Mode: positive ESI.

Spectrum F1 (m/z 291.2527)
56.9792 <3>
57.0705 <41> [C4H9+]
70.0404 <4>
71.0861 <36> [C5H11+]
83.0856 <6> [C6H11+]
85.1015 <33> [C6H13+]
87.0539 <4>
89.0602 <100>
98.8773 <3>
107.0707 <5> [C4H11O3+]
125.0143 <3>
133.0858 <9>
151.0966 <8> [C6H15O4+]
ID: [M+H]+ of C16H34O4; a weak lead is 2-[2-(2-decoxyethoxy)ethoxy]ethanol, CCCCCCCCCCOCCOCCOCCO or something close to it. Likely class: Organooxygen compounds. Retention time: 340 s.
Candidates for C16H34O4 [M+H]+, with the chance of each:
- 2-[2-(2-decoxyethoxy)ethoxy]ethanol, CCCCCCCCCCOCCOCCOCCO, p=0.53
- 2-[2-(2-decan-2-yloxyethoxy)ethoxy]ethanol, CCCCCCCCC(C)OCCOCCOCCO, p=0.04
- something else, p=0.43

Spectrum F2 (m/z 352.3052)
57.0705 <34> [C4H9+]
71.0861 <35> [C5H11+]
74.0967 <7>
80.9486 <8>
85.1018 <29> [C6H13+]
89.0601 <100>
99.1171 <9> [C7H15+]
114.9500 <7>
133.0856 <31>
195.1227 <16> [C8H19O5+]
218.2251 <44>
218.2520 <22>
267.0366 <6>
303.3255 <10>
335.2773 <8>
ID: [M+NH4]+ of C18H38O5; a weak lead is 2-[2-[2-(2-decoxyethoxy)ethoxy]ethoxy]ethanol, CCCCCCCCCCOCCOCCOCCOCCO or something close to it. Retention time: 340 s.
Candidates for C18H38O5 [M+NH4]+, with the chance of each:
- 2-[2-[2-(2-decoxyethoxy)ethoxy]ethoxy]ethanol, CCCCCCCCCCOCCOCCOCCOCCO, p=0.55
- 2-[2-[2-[2-(8-methylnonoxy)ethoxy]ethoxy]ethoxy]ethanol, CC(C)CCCCCCCOCCOCCOCCOCCO, p=0.08
- something else, p=0.37

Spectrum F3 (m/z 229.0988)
57.0705 <51> [C4H9+]
78.9946 <4>
91.0546 <7> [C7H7+]
95.0494 <33>
101.0620 <3>
109.1015 <4>
137.9976 <3>
141.0106 <5>
173.0362 <100> [C7H10O3P+ loss of C4H8]
181.0974 <12>
211.2063 <4>
219.9051 <24>
229.0981 <6> [C11H18O3P+ precursor]
ID: Likely formula C11H17O3P ([M+H]+, ion C11H18O3P+). Likely class: Benzene and substituted derivatives. Retention time: 341 s.
Candidates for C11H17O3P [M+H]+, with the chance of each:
- (4-tert-butylphenoxy)-methylphosphinic acid, CC(C)(C)c1ccc(OP(C)(=O)O)cc1, p=0.10
- [butoxy(methyl)phosphoryl]oxybenzene, CCCCOP(C)(=O)Oc1ccccc1, p=0.05
- something else, p=0.85

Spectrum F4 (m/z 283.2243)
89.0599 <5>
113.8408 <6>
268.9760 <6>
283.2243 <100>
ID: Tentative composition C15H32NaO3+. A better scan would help confirm this. Retention time: 342 s.

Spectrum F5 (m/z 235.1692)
57.0705 <37> [C4H9+ (*C(C)(C)C)]
95.0858 <2> [C7H11+]
100.9344 <1>
109.1012 <2> [C8H13+]
123.0441 <2> [C7H7O2+]
126.8910 <1>
133.0646 <8> [C9H9O+]
179.1064 <39> [C11H15O2+ (*c1cc(C=O)cc(C(C)(C)C)c1O)]
219.1390 <2> [C14H19O2+ loss of CH4]
224.1334 <4>
235.1691 <100> [C15H23O2+ precursor]
ID: [M+H]+ of C15H22O2, probably 3,5-Ditert-butyl-4-hydroxybenzaldehyde, CC(C)(C)c1cc(C=O)cc(C(C)(C)C)c1O. Retention time: 342 s.
Candidates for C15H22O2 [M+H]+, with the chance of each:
- 3,5-Ditert-butyl-4-hydroxybenzaldehyde, CC(C)(C)c1cc(C=O)cc(C(C)(C)C)c1O, p=0.87
- 3,5-Di-tert-butylsalicylaldehyde, CC(C)(C)c1cc(C=O)c(O)c(C(C)(C)C)c1, p=0.06
- something else, p=0.07

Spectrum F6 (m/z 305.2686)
57.0705 <88> [C4H9+]
62.9928 <5>
71.0861 <68> [C5H11+]
85.1016 <51> [C6H13+]
89.0601 <100>
90.9772 <10>
91.0544 <13> [C7H7+]
92.0582 <6>
99.1173 <6> [C7H15+]
124.0135 <6>
133.0856 <13>
151.0960 <12> [C6H15O4+]
219.9770 <29>
220.0039 <12>
ID: [M+H]+ of C17H36O4; a weak lead is 2-[2-(2-undecoxyethoxy)ethoxy]ethanol, CCCCCCCCCCCOCCOCCOCCO or something close to it. Likely class: Organooxygen compounds. Retention time: 343 s.
Candidates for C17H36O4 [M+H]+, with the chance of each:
- 2-[2-(2-undecoxyethoxy)ethoxy]ethanol, CCCCCCCCCCCOCCOCCOCCO, p=0.69
- 2-[2-[2-(2-methyldecoxy)ethoxy]ethoxy]ethanol, CCCCCCCCC(C)COCCOCCOCCO, p=0.04
- something else, p=0.27

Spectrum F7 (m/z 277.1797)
57.0705 <21> [C4H9+]
179.1065 <17> [C11H15O2+ loss of C6H10O]
221.1285 <4>
221.1550 <2>
235.1689 <100> [C15H23O2+ loss of C2H2O]
277.1795 <49> [C17H25O3+ precursor]
ID: [M+H]+ of C17H24O3; a weak lead is (2,6-ditert-butyl-4-formylphenyl) acetate, CC(=O)Oc1c(C(C)(C)C)cc(C=O)cc1C(C)(C)C or something close to it. Retention time: 344 s.
Candidates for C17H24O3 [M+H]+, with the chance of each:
- (2,6-ditert-butyl-4-formylphenyl) acetate, CC(=O)Oc1c(C(C)(C)C)cc(C=O)cc1C(C)(C)C, p=0.31
- (2,4-ditert-butyl-6-formylphenyl) acetate, CC(=O)Oc1c(C=O)cc(C(C)(C)C)cc1C(C)(C)C, p=0.05
- (3,6-ditert-butyl-2-formylphenyl) acetate, CC(=O)Oc1c(C(C)(C)C)ccc(C(C)(C)C)c1C=O, p=0.03
- CC(=O)OC=C1C=C(C(C)(C)C)C(=O)C(C(C)(C)C)=C1, p=0.03
- something else, p=0.58

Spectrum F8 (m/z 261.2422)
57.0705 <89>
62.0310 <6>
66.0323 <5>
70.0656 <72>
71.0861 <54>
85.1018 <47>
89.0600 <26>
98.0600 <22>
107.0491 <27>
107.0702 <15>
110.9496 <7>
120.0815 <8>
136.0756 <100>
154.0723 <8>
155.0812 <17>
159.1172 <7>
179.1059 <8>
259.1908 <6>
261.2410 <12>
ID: Low-mass fragments fit 107.0702 C4H11O3+, 89.0600 C4H9O2+. Retention time: 344 s.

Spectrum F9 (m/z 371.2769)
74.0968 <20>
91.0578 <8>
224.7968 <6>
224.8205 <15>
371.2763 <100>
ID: Reads as siloxane background ion. A better scan would help confirm this. Retention time: 344 s.

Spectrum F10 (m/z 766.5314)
57.0705 <21> [C4H9+]
71.0861 <41> [C5H11+]
85.1019 <27> [C6H13+]
87.0445 <20> [C4H7O2+]
89.0601 <100> [C4H9O2+]
104.1073 <11>
121.0652 <12> [C8H9O+]
131.0708 <7> [C6H11O3+]
133.0859 <45> [C6H13O3+]
135.0809 <4> [C9H11O+]
147.0802 <12> [C10H11O+]
149.0961 <5> [C10H13O+]
163.1122 <7> [C11H15O+]
177.1122 <10> [C8H17O4+]
247.2060 <20> [C17H27O+]
291.2319 <14> [C19H31O2+]
303.3127 <6>
303.3432 <7>
354.1239 <6>
392.3686 <4>
561.6330 <5>
720.2888 <7>
ID: [M+NH4]+ of C39H72O13; a weak lead is CCCCCCCCCc1ccc(OCCOCCOCCOCCOCCOCCOCCOCCOCCOCCOCCOCCO)cc1 or something close to it. Likely class: Phenol ethers. Retention time: 347 s.
Candidates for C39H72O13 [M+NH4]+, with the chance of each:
- CCCCCCCCCc1ccc(OCCOCCOCCOCCOCCOCCOCCOCCOCCOCCOCCOCCO)cc1, p=0.34
- CCCCCCC(C)(C)c1ccc(OCCOCCOCCOCCOCCOCCOCCOCCOCCOCCOCCOCCO)cc1, p=0.10
- CCC(C)CCC(CC)c1ccc(OCCOCCOCCOCCOCCOCCOCCOCCOCCOCCOCCOCCO)cc1, p=0.06
- CCCCC(CCCC)c1ccc(OCCOCCOCCOCCOCCOCCOCCOCCOCCOCCOCCOCCO)cc1, p=0.03
- something else, p=0.47

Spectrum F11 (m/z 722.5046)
57.0705 <20> [C4H9+]
71.0861 <39> [C5H11+]
85.1018 <28> [C6H13+]
87.0447 <18> [C4H7O2+]
89.0601 <100> [C4H9O2+]
91.0543 <3>
121.0648 <13> [C8H9O+]
131.0701 <3>
133.0860 <46> [C6H13O3+]
135.0803 <4>
147.0801 <10> [C10H11O+]
149.0957 <5> [C10H13O+]
152.1864 <3>
165.0904 <6> [C10H13O2+]
177.1121 <9> [C8H17O4+]
247.2050 <19> [C17H27O+]
291.2325 <15> [C19H31O2+]
303.3058 <4>
303.3393 <5>
ID: [M+NH4]+ of C37H68O12; a weak lead is CCCCCCCCCc1ccc(OCCOCCOCCOCCOCCOCCOCCOCCOCCOCCOCCO)cc1 or something close to it. Likely class: Phenol ethers. Retention time: 348 s.
Candidates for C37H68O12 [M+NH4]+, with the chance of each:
- CCCCCCCCCc1ccc(OCCOCCOCCOCCOCCOCCOCCOCCOCCOCCOCCO)cc1, p=0.37
- CCCCCCC(C)(C)c1ccc(OCCOCCOCCOCCOCCOCCOCCOCCOCCOCCOCCO)cc1, p=0.11
- CCC(C)CCC(CC)c1ccc(OCCOCCOCCOCCOCCOCCOCCOCCOCCOCCOCCO)cc1, p=0.06
- something else, p=0.46

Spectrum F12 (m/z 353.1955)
53.9845 <5>
57.0704 <14> [C4H9+]
59.8903 <4>
74.0968 <20>
79.0542 <5> [C6H7+]
80.9482 <15>
81.0709 <5>
90.9769 <21>
111.0805 <15> [C7H11O+]
147.0802 <100> [C10H11O+]
161.8326 <6>
220.0827 <26>
264.7847 <5>
ID: Likely formula C19H28O6 ([M+H]+, ion C19H29O6+). A better scan would help confirm this. Retention time: 348 s.

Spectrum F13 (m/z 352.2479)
57.0705 <20> [C4H9+]
64.9222 <5>
74.0970 <100> [C4H12N+]
80.9484 <9>
81.0063 <7>
85.1014 <7> [C6H13+]
89.0600 <16>
90.9770 <8>
204.9031 <6>
205.1532 <6>
223.1195 <6>
224.8110 <17>
270.0596 <6>
336.0791 <6>
ID: Tentative composition C20H34NO4+. Retention time: 349 s.

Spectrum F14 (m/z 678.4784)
57.0705 <23> [C4H9+]
71.0861 <53> [C5H11+]
85.1016 <27> [C6H13+]
87.0446 <18> [C4H7O2+]
89.0602 <100> [C4H9O2+]
121.0648 <16> [C8H9O+]
133.0858 <46> [C6H13O3+]
136.0417 <4>
147.0804 <12> [C10H11O+]
149.0955 <8> [C10H13O+]
165.0903 <7> [C10H13O2+]
177.1120 <13> [C8H17O4+]
247.2057 <20> [C17H27O+]
291.2313 <19> [C19H31O2+]
303.3300 <10>
334.8142 <5>
352.9922 <4>
391.4254 <5>
ID: [M+NH4]+ of C35H64O11; a weak lead is CC(C)CCCCCCc1ccc(OCCOCCOCCOCCOCCOCCOCCOCCOCCOCCO)cc1 or something close to it. Likely class: Phenol ethers. Retention time: 349 s.
Candidates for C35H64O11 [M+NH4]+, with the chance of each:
- CCCCCCCCCc1ccc(OCCOCCOCCOCCOCCOCCOCCOCCOCCOCCO)cc1, p=0.29
- CCCCCCC(C)(C)c1ccc(OCCOCCOCCOCCOCCOCCOCCOCCOCCOCCO)cc1, p=0.14
- CC(C)C(C)CC(C)(C)c1ccc(OCCOCCOCCOCCOCCOCCOCCOCCOCCOCCO)cc1, p=0.06
- CC(C)CCCCCCc1ccc(OCCOCCOCCOCCOCCOCCOCCOCCOCCOCCO)cc1, p=0.03
- something else, p=0.48

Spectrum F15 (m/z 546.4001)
57.0706 <24> [C4H9+]
60.0450 <10>
69.0707 <2>
71.0861 <50> [C5H11+]
81.0704 <5> [C6H9+]
85.1016 <28> [C6H13+]
87.0445 <9> [C4H7O2+]
89.0601 <100>
93.0702 <8> [C7H9+]
95.0859 <9> [C7H11+]
107.0710 <3>
107.0859 <2>
109.1016 <4>
121.0649 <36> [C8H9O+]
123.1171 <4>
133.0860 <51>
135.0807 <3>
135.1164 <4>
137.1324 <6> [C10H17+]
147.0805 <11> [C10H11O+]
149.0961 <4> [C10H13O+]
149.1326 <5> [C11H17+]
163.1116 <4>
163.1487 <4>
165.0906 <19> [C10H13O2+]
175.1492 <2>
177.1130 <10>
191.1075 <3>
191.1809 <4>
209.1173 <6> [C12H17O3+]
217.8755 <22>
247.2051 <21> [C17H27O+]
291.2317 <21> [C19H31O2+]
303.3239 <3>
403.2330 <3>
528.4755 <17>
ID: Tentatively CCCCCCCCCc1ccc(OCCOCCOCCOCCOCCOCCOCCO)cc1 (C29H52O8, [M+NH4]+). Likely class: Phenol ethers. Retention time: 351 s.
Candidates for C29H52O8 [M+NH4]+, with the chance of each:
- CCCCCCCCCc1ccc(OCCOCCOCCOCCOCCOCCOCCO)cc1, p=0.53
- CCCCCCC(C)(C)c1ccc(OCCOCCOCCOCCOCCOCCOCCO)cc1, p=0.09
- CCC(C)CCC(CC)c1ccc(OCCOCCOCCOCCOCCOCCOCCO)cc1, p=0.04
- something else, p=0.34

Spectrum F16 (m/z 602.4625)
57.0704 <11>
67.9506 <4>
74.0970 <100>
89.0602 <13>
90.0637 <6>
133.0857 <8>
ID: Low-mass fragments fit 133.0857 C6H13O3+, 89.0602 C4H9O2+, 57.0704 C4H9+. Retention time: 351 s.

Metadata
Organism or sample type: Bacillus subtilis
Mass spectrometer: Q Exactive HF
Preparation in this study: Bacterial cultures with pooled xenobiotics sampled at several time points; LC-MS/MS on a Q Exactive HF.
This injection: time: time point 1; method: Q Exactive HF
Title: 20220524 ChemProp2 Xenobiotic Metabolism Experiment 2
